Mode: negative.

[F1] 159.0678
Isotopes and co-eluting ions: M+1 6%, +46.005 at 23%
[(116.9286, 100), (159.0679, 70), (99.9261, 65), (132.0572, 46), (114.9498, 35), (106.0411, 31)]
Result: The ion is C8H7N4-. This scan alone may not settle the call. Much of the strong signal is not assigned to this ion. It comes off at 19.0 min. CE 77.

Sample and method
Sample origin: Escherichia coli
MS platform: Thermo Orbitrap Exploris 240
Run details: dose: 4x MIC; time: 4 h; material: bacterial cell pellet; strain: clinical isolate
Title: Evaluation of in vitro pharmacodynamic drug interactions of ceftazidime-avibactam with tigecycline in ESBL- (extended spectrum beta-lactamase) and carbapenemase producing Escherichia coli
